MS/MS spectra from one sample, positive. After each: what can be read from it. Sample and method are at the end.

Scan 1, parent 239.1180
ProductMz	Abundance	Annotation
60.0813	6
84.9600	9
100.1124	7
118.0654	9	C8H8N+ (C7H7NO lost)
123.0807	9	C8H11O+ (C7H4N2 lost)
146.0603	47	C9H8NO+ (C6H7N lost)
147.0684	22	C9H9NO+•
181.0500	10
198.0920	7	C13H12NO+ (C2H3N lost)
211.1236	7	C14H15N2+ (CO lost)
216.9510	9
224.0948	7	C14H12N2O+•
234.9614	8
239.1182	100	C15H15N2O+ (precursor)
Ion C15H15N2O+, likely [M+H]+ of C15H14N2O; structure open. A better scan would help confirm this. Confidence 0.83. Retention 3.3 min.
Chance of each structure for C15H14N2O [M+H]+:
- Semaxanib, Cc1cc(C)c(C=C2C(O)=Nc3ccccc32)[nH]1, p=0.11
- something else, p=0.89

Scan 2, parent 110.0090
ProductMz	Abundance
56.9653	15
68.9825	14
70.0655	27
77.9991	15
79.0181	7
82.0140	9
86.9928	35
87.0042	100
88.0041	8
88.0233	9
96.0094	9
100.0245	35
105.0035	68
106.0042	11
Probably not a sample metabolite as such: magnesium adduct ion, MgC3H4NO2+. Confidence 0.94. Retention 3.3 min.

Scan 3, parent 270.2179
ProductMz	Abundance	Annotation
84.9598	6
86.0966	5	C5H12N+ (C9H16N2O2 lost)
95.0857	6	C7H11+ (C7H17N3O2 lost)
123.0807	8	C8H11O+ (C6H17N3O lost)
133.0650	5	C9H9O+ (C5H19N3O lost)
135.0030	11
146.9049	5
192.1385	6	C12H18NO+ (C2H10N2O lost)
199.7991	5
210.1857	100	C13H24NO+ (CH4N2O lost)
211.1891	12
222.0280	5
227.2120	19	C13H27N2O+ (HNCO lost)
248.8999	10
Ion C14H28N3O2+, likely [M+H]+ of C14H27N3O2; structure open. A better scan would help confirm this. Confidence 0.84. Retention 3.3 min.

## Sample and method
Organism or sample type: Homo sapiens
Instrument: Q Exactive
Material: serum
Title: U19 T1000 Serum Untargeted Metabolomics
Keywords: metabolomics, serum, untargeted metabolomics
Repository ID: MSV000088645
